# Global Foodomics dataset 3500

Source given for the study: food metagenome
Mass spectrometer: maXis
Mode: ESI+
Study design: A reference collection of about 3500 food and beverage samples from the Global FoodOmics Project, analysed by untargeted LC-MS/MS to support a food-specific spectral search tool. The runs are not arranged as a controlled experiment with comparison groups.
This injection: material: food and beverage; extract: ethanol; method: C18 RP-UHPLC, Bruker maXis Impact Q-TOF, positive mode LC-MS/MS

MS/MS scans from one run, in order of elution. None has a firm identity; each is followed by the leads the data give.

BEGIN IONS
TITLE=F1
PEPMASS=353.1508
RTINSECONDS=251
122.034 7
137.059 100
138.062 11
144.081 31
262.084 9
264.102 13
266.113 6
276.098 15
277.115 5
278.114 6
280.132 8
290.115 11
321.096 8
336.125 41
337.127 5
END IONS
Ion C20H21N2O4+, likely [M+H]+ of C20H20N2O4; structure open.
Assigned peaks: 137.059: C8H9O2+ | 144.081: C10H10N+ | 264.102: C17H14NO2+ | 280.132: C18H18NO2+ | 336.125: C20H18NO4+

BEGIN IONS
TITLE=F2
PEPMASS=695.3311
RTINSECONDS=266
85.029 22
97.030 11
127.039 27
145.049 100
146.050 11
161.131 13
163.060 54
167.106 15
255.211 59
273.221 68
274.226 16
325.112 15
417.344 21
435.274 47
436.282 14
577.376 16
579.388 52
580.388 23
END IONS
Low-mass fragments fit 127.039 C6H7O3+.

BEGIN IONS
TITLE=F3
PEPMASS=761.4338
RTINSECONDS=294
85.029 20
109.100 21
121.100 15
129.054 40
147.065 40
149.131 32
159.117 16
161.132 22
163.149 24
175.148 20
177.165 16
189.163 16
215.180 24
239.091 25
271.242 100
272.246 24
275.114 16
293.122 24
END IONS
Low-mass fragments fit 163.149 C12H19+, 161.132 C12H17+, 159.117 C12H15+, 121.100 C9H13+, 109.100 C8H13+, 85.029 C4H5O2+.

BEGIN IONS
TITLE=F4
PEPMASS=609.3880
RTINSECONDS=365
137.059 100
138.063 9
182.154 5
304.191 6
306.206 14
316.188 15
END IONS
Tentative composition C34H54N2NaO6+. Another ion of the same compound would help confirm this.
Assigned peaks: 137.059: C8H9O2+ | 182.154: C11H20NO+ | 304.191: C18H26NO3+ | 306.206: C18H28NO3+ | 316.188: C17H27NNaO3+

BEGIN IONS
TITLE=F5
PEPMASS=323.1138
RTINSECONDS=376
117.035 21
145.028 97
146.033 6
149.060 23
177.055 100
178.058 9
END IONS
[M+H-H2O]+ of C16H20O8; a weak lead is COc1cc(C=CC(=O)OC2C(C)OC(O)C(O)C2O)ccc1O or something close to it. Likely class: Cinnamic acids and derivatives.
Possible structures for C16H20O8 [M+H-H2O]+ (probability): 23% COc1cc(C=CC(=O)OC2C(C)OC(O)C(O)C2O)ccc1O | 6% COc1cc(C=CC(=O)OC2C(O)C(C)OC(O)C2O)ccc1O | 6% COc1cc(C=CC(=O)OC2C(O)OC(C)C(O)C2O)ccc1O | 65% something else
Assigned peaks: 145.028: C9H5O2+ | 149.060: C9H9O2+ | 177.055: C10H9O3+

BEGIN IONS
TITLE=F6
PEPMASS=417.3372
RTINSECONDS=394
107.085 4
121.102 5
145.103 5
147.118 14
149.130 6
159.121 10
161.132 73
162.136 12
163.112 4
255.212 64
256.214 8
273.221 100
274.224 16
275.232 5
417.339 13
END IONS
Tentatively Tigogenin, CC1CCC2(OC1)OC1CC3C4CCC5CC(O)CCC5(C)C4CCC3(C)C1C2C (C27H44O3, [M+H]+). Likely class: Prenol lipids. This scan alone may not settle the call.
Possible structures for C27H44O3 [M+H]+ (probability): 54% Tigogenin, CC1CCC2(OC1)OC1CC3C4CCC5CC(O)CCC5(C)C4CCC3(C)C1C2C | 9% CC1CCC2(OC1)OC1CC3C4CCC5CCC(O)CC5(C)C4CCC3(C)C1C2C | 37% something else
Assigned peaks: 107.085: C8H11+ | 121.102: C9H13+ | 161.132: C12H17+ | 163.112: C11H15O+ | 273.221: C19H29O+ | 417.339: precursor

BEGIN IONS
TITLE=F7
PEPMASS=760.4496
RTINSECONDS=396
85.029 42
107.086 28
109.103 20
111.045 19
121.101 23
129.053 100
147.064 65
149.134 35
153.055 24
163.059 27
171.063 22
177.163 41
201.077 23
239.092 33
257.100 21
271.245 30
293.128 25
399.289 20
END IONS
Low-mass fragments fit 153.055 C8H9O3+, 121.101 C9H13+, 111.045 C6H7O2+, 107.086 C8H11+, 85.029 C4H5O2+.

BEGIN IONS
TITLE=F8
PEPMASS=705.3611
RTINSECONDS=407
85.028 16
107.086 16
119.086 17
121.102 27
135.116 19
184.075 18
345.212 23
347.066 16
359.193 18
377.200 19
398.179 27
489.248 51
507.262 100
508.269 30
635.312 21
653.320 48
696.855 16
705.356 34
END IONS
Low-mass fragments fit 135.116 C10H15+, 119.086 C9H11+, 85.028 C4H5O2+.

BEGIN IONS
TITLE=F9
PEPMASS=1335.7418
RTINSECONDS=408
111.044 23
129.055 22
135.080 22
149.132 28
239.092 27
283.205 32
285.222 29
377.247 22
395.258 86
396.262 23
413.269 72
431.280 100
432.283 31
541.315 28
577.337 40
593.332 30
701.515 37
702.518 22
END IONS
Low-mass fragments fit 149.132 C11H17+, 135.080 C9H11O+, 129.055 C6H9O3+.

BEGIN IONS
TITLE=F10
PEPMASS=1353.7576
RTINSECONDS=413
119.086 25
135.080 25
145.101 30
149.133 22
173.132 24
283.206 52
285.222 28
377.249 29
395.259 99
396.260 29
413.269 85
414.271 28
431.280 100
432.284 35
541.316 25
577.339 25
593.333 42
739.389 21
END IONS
Tentative composition C70H113O25+.
Assigned peaks: 119.086: C9H11+ | 135.080: C9H11O+ | 145.101: C11H13+ | 149.133: C11H17+ | 173.132: C13H17+ | 283.206: C20H27O+ | 285.222: C20H29O+ | 377.249: C26H33O2+ | 395.259: C26H35O3+ | 413.269: C26H37O4+ | 431.280: C26H39O5+

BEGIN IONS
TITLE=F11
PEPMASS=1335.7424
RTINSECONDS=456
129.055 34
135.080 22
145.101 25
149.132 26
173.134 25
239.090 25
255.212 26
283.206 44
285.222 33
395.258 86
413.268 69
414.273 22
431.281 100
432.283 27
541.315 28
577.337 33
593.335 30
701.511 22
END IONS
Low-mass fragments fit 149.132 C11H17+, 145.101 C11H13+, 135.080 C9H11O+, 129.055 C6H9O3+.
